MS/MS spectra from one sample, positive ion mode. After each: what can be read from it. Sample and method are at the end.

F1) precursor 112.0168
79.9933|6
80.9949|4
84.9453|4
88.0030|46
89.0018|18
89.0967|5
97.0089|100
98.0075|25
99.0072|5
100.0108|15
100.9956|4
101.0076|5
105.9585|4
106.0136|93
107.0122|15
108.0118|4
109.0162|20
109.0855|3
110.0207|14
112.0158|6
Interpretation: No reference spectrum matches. Formula: undetermined. Low-mass fragments fit 99.0072 C4H3O3+. Eluted at 13.3 min.

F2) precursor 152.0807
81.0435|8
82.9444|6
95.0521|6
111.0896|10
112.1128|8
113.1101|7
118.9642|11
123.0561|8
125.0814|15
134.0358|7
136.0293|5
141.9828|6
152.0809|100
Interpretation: Tentative composition C7H10N3O+. This scan alone may not settle the call. Eluted at 13.7 min.

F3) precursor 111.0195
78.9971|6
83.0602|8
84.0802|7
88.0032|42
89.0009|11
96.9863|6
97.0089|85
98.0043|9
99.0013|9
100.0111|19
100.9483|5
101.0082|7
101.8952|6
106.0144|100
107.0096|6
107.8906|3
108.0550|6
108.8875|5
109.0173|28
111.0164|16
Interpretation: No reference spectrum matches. Formula: undetermined. Eluted at 13.7 min.

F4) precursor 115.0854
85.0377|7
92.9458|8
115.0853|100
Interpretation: Tentative composition C5H11N2O+. This scan alone may not settle the call. Eluted at 14.6 min.

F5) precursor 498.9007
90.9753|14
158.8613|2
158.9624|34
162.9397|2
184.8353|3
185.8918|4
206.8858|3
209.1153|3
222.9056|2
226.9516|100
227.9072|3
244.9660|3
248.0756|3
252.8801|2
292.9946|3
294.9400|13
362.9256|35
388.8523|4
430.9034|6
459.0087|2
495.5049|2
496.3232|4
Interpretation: Reads as inorganic or metal-containing ion. Confidence 0.80. Eluted at 14.6 min.

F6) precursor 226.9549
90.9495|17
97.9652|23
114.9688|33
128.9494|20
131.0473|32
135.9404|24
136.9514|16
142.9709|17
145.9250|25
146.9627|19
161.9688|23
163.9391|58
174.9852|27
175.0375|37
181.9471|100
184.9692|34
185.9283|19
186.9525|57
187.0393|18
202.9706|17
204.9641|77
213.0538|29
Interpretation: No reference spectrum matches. Formula: undetermined. Eluted at 15.0 min.

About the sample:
Sample origin: Citrus sinensis
MS platform: maXis 4G
Preparation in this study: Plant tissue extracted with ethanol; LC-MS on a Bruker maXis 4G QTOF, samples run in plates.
Sample metadata: genotype: rootstock: Sour Orange; strain: Parson Brown; health: Sick; material: Roots; hlb disease rating: 3
Data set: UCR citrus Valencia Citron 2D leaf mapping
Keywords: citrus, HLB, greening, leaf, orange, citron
